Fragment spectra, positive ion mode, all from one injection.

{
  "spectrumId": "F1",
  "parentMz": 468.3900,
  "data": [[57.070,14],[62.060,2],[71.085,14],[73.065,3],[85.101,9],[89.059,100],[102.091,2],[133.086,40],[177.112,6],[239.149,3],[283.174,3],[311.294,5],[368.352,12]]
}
[M+NH4]+ of C24H50O7; a weak lead is Hexaethylene glycol monododecyl ether, CCCCCCCCCCCCOCCOCCOCCOCCOCCOCCO or something close to it. Likely class: Organooxygen compounds.
Ranked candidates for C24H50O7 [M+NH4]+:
- Hexaethylene glycol monododecyl ether, CCCCCCCCCCCCOCCOCCOCCOCCOCCOCCO 0.55
- none of these 0.45
Annotated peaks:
- 57.070: C4H9+
- 71.085: C5H11+
- 85.101: C6H13+
- 368.352: C23H46NO2+

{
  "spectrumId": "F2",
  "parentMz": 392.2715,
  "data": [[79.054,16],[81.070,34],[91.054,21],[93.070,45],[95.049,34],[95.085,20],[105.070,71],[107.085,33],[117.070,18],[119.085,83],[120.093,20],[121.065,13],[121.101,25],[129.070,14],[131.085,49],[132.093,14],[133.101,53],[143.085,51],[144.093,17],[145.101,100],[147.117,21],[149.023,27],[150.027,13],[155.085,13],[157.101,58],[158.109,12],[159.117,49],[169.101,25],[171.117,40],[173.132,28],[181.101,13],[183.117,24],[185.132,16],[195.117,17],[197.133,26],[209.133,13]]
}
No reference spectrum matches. Candidate ion formulas, none certain: C24H39ClNO+ 0.13. Fragments with one fitting formula: 173.132 C13H17+, 171.117 C13H15+, 169.101 C13H13+, 159.117 C12H15+, 157.101 C12H13+, 155.085 C12H11+, 147.117 C11H15+, 145.101 C11H13+, 143.085 C11H11+, 133.101 C10H13+, 131.085 C10H11+, 129.070 C10H9+, 121.101 C9H13+, 121.065 C8H9O+, 119.085 C9H11+, 117.070 C9H9+, 107.085 C8H11+, 105.070 C8H9+, 95.085 C7H11+, 95.049 C6H7O+, 93.070 C7H9+, 91.054 C7H7+, 81.070 C6H9+, 79.054 C6H7+. Often a marker: 91.054 (benzyl or tropylium); isomers are possible.

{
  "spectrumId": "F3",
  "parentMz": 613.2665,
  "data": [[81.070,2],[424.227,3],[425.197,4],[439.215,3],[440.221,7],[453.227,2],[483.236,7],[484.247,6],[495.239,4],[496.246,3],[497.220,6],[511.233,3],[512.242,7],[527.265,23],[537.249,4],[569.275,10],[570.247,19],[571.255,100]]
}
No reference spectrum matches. Candidate ion formulas, none certain: C34H37N4O7+ 0.19. Neutral losses: C2H2O to 571.255, C3H2O3 to 527.265.

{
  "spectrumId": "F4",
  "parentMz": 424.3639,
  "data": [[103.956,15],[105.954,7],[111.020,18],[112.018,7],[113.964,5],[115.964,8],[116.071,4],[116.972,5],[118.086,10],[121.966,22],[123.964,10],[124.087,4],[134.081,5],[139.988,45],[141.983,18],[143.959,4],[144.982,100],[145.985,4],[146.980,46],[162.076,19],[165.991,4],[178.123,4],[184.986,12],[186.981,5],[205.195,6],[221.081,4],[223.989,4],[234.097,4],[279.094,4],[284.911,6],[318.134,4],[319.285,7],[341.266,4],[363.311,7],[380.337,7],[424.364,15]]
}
The ion is C22H50NO6+. This scan alone may not settle the call. Much of the strong signal is not assigned to this ion.

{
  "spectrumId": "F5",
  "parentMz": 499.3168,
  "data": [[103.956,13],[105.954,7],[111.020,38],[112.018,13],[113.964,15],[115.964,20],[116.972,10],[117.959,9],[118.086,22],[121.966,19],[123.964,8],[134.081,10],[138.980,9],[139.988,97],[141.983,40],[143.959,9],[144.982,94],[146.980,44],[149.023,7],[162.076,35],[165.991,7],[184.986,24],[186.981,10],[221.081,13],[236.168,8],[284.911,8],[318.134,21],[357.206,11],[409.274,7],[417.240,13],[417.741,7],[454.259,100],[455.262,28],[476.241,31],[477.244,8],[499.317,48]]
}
Ion formula probably C29H43N2O5+. This scan alone may not settle the call. Much of the strong signal is not assigned to this ion.

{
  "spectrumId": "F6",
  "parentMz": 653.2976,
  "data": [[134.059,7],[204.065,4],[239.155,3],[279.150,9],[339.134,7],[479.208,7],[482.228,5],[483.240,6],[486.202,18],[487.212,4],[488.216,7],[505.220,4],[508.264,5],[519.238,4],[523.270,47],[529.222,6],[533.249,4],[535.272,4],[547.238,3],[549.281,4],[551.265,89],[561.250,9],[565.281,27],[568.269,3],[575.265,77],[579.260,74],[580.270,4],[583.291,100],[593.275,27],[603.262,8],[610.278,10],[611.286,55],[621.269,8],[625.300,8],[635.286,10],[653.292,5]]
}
Ion formula probably C37H41N4O7+. The call may need more than this one scan.
Annotated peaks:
- 134.059: C8H8NO+
- 339.134: C19H19N2O4+
- 479.208: C29H27N4O3+
- 482.228: C26H32N3O6+
- 486.202: C28H28N3O5+
- 488.216: C28H30N3O5+
- 523.270: C32H35N4O3+
- 529.222: C32H33O7+
- 551.265: C33H35N4O4+
- 565.281: C34H37N4O4+ (loss of C3H4O3)
- 579.260: C34H35N4O5+ (loss of C3H6O2)
- 580.270: C36H38NO6+ (loss of CH3N3O)
- 583.291: C34H39N4O5+ (loss of C3H2O2)
- 593.275: C35H37N4O5+ (loss of C2H4O2)
- 621.269: C36H37N4O6+ (loss of CH4O)
- 625.300: C36H41N4O6+ (loss of CO)
- 635.286: C37H39N4O6+ (loss of H2O)
- 653.292: C37H41N4O7+ (precursor)

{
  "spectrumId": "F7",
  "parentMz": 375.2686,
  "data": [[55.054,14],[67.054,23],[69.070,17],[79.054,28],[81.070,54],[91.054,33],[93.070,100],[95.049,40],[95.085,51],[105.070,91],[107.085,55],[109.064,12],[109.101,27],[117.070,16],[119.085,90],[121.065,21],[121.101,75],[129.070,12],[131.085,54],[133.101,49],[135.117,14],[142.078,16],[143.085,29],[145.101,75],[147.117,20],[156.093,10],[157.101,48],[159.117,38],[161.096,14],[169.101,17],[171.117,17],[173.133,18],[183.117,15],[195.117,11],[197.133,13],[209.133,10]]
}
Ion formula probably C27H35O+.
Ranked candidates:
- 3-hydroxy-10'-apo-alpha-carotenal, CC(C=CC=O)=CC=CC=C(C)C=CC=C(C)C=CC1C(C)=CC(O)CC1(C)C as [M+H-H2O]+ 0.13
- CC(C=CC=O)=CC=CC=C(C)C=CC=C(C)C=CC1C(C)=CC=CC1(C)C as [M+H]+ (in silico) 0.09
- none of these 0.78
Annotated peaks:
- 55.054: C4H7+
- 67.054: C5H7+
- 69.070: C5H9+
- 79.054: C6H7+
- 81.070: C6H9+
- 91.054: C7H7+
- 93.070: C7H9+
- 95.049: C6H7O+
- 95.085: C7H11+
- 105.070: C8H9+
- 107.085: C8H11+
- 109.064: C7H9O+
- 109.101: C8H13+
- 117.070: C9H9+
- 119.085: C9H11+
- 121.065: C8H9O+
- 121.101: C9H13+
- 129.070: C10H9+
- 131.085: C10H11+
- 133.101: C10H13+
- 135.117: C10H15+
- 142.078: C11H10+•
- 143.085: C11H11+
- 145.101: C11H13+
- 147.117: C11H15+
- 156.093: C12H12+•
- 157.101: C12H13+
- 159.117: C12H15+
- 161.096: C11H13O+
- 169.101: C13H13+
- 171.117: C13H15+
- 173.133: C13H17+
- 183.117: C14H15+
- 195.117: C15H15+
- 197.133: C15H17+
- 209.133: C16H17+

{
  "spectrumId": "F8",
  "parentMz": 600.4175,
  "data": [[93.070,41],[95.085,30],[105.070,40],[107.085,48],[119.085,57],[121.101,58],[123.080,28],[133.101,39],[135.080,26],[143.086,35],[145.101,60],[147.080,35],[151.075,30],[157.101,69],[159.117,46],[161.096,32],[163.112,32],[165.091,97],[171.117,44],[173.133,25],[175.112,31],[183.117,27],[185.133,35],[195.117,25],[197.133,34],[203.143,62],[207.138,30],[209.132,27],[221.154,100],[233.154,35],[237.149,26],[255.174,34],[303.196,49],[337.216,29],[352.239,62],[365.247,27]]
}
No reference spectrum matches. No confident formula. Fragments with one fitting formula: 171.117 C13H15+, 165.091 C10H13O2+, 163.112 C11H15O+, 159.117 C12H15+, 157.101 C12H13+, 151.075 C9H11O2+, 145.101 C11H13+, 143.086 C11H11+, 135.080 C9H11O+, 133.101 C10H13+, 123.080 C8H11O+, 121.101 C9H13+, 119.085 C9H11+, 107.085 C8H11+, 105.070 C8H9+, 95.085 C7H11+, 93.070 C7H9+.

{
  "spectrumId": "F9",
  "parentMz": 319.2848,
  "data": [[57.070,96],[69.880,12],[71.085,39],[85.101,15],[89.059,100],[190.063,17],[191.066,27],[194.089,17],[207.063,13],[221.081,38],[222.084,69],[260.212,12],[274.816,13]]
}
Likely Triethylene Glycol Monododecyl Ether, CCCCCCCCCCCCOCCOCCOCCO or a close isomer (C18H38O4, [M+H]+). Likely class: Organooxygen compounds. This scan alone may not settle the call.
Ranked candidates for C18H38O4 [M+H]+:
- Triethylene Glycol Monododecyl Ether, CCCCCCCCCCCCOCCOCCOCCO 0.72
- none of these 0.28
Annotated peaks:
- 57.070: C4H9+
- 71.085: C5H11+
- 85.101: C6H13+

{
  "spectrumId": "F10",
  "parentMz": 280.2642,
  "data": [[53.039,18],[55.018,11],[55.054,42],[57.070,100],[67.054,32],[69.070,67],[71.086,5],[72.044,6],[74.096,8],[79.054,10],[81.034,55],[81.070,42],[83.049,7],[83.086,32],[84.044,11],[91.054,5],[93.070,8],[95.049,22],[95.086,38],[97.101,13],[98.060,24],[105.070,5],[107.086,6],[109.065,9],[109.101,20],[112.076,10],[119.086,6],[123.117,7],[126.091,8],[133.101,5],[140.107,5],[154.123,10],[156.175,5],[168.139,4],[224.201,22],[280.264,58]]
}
Tentatively the lipid FA 14:2 amide of isobutylamine (C18H33NO, [M+H]+).
Annotated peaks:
- 53.039: C4H5+
- 55.018: C3H3O+
- 55.054: C4H7+
- 57.070: C4H9+
- 67.054: C5H7+
- 69.070: C5H9+
- 71.086: C5H11+
- 72.044: C3H6NO+
- 74.096: C4H12N+
- 79.054: C6H7+
- 81.034: C5H5O+
- 81.070: C6H9+
- 83.049: C5H7O+
- 83.086: C6H11+
- 84.044: C4H6NO+
- 91.054: C7H7+
- 93.070: C7H9+
- 95.049: C6H7O+
- 95.086: C7H11+
- 97.101: C7H13+
- 98.060: C5H8NO+
- 105.070: C8H9+
- 107.086: C8H11+
- 109.065: C7H9O+
- 109.101: C8H13+
- 112.076: C6H10NO+
- 119.086: C9H11+
- 123.117: C9H15+
- 126.091: C7H12NO+
- 133.101: C10H13+
- 140.107: C8H14NO+
- 154.123: C9H16NO+
- 156.175: C10H22N+
- 168.139: C10H18NO+
- 224.201: C14H26NO+ (loss of C4H8)
- 280.264: C18H34NO+ (precursor)

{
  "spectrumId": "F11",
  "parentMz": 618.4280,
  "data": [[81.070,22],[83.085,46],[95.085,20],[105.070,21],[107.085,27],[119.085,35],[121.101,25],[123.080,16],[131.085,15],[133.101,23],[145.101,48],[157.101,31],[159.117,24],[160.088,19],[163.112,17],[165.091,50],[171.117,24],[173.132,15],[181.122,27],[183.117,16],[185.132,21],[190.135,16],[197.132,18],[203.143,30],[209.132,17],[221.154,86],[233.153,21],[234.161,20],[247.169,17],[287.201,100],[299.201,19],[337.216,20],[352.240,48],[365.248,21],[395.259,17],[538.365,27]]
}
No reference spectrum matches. No confident formula. Fragments with one fitting formula: 173.132 C13H17+, 171.117 C13H15+, 165.091 C10H13O2+, 163.112 C11H15O+, 159.117 C12H15+, 157.101 C12H13+, 145.101 C11H13+, 133.101 C10H13+, 131.085 C10H11+, 123.080 C8H11O+, 121.101 C9H13+, 119.085 C9H11+, 107.085 C8H11+, 105.070 C8H9+, 95.085 C7H11+, 83.085 C6H11+, 81.070 C6H9+.

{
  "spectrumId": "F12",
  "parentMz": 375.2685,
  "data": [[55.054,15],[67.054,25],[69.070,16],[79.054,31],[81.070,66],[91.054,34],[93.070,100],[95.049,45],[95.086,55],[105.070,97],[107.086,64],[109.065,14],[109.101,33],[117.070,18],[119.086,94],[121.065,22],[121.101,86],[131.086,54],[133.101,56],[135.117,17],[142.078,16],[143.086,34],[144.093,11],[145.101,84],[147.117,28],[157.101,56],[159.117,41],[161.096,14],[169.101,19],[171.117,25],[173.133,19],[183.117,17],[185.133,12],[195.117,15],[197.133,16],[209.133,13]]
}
Ion formula probably C27H35O+.
Ranked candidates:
- 3-hydroxy-10'-apo-alpha-carotenal, CC(C=CC=O)=CC=CC=C(C)C=CC=C(C)C=CC1C(C)=CC(O)CC1(C)C as [M+H-H2O]+ 0.13
- CC(C=CC=O)=CC=CC=C(C)C=CC=C(C)C=CC1C(C)=CC=CC1(C)C as [M+H]+ (in silico) 0.09
- none of these 0.78
Annotated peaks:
- 55.054: C4H7+
- 67.054: C5H7+
- 69.070: C5H9+
- 79.054: C6H7+
- 81.070: C6H9+
- 91.054: C7H7+
- 93.070: C7H9+
- 95.049: C6H7O+
- 95.086: C7H11+
- 105.070: C8H9+
- 107.086: C8H11+
- 109.065: C7H9O+
- 109.101: C8H13+
- 117.070: C9H9+
- 119.086: C9H11+
- 121.065: C8H9O+
- 121.101: C9H13+
- 131.086: C10H11+
- 133.101: C10H13+
- 135.117: C10H15+
- 142.078: C11H10+•
- 143.086: C11H11+
- 144.093: C11H12+•
- 145.101: C11H13+
- 147.117: C11H15+
- 157.101: C12H13+
- 159.117: C12H15+
- 161.096: C11H13O+
- 169.101: C13H13+
- 171.117: C13H15+
- 173.133: C13H17+
- 183.117: C14H15+
- 185.133: C14H17+
- 195.117: C15H15+
- 197.133: C15H17+
- 209.133: C16H17+

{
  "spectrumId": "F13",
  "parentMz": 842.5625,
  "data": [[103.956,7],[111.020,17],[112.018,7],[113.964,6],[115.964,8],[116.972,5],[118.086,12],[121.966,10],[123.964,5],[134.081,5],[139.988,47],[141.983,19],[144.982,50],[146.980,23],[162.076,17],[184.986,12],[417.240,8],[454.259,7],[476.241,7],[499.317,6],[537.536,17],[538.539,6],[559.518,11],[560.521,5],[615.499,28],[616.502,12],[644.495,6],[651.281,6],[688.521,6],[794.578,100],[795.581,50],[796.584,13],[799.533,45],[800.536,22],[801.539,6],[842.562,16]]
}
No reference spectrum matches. No confident formula. Fragments with one fitting formula: 162.076 C6H12NO4+, 118.086 C5H12NO2+.

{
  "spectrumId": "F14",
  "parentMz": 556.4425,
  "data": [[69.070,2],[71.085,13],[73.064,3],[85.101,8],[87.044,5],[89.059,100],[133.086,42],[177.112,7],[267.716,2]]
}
Likely Octaethylene glycol monododecyl ether, CCCCCCCCCCCCOCCOCCOCCOCCOCCOCCOCCOCCO or a close isomer (C28H58O9, [M+NH4]+). Likely class: Organooxygen compounds.
Ranked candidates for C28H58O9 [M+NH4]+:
- Octaethylene glycol monododecyl ether, CCCCCCCCCCCCOCCOCCOCCOCCOCCOCCOCCOCCO 0.73
- none of these 0.27
Annotated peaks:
- 71.085: C5H11+
- 85.101: C6H13+
- 87.044: C4H7O2+
- 89.059: C4H9O2+
- 133.086: C6H13O3+
- 177.112: C8H17O4+

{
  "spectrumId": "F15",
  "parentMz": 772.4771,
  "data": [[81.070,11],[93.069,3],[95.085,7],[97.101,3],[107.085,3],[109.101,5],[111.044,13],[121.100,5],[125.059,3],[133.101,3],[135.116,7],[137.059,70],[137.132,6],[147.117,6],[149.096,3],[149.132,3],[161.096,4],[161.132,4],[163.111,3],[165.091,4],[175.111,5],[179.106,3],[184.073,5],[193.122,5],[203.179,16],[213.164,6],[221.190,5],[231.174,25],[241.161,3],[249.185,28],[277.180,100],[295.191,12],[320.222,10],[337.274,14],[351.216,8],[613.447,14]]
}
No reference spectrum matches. No confident formula. Fragments with one fitting formula: 147.117 C11H15+, 137.132 C10H17+, 137.059 C8H9O2+, 135.116 C10H15+, 111.044 C6H7O2+, 109.101 C8H13+, 95.085 C7H11+, 81.070 C6H9+.
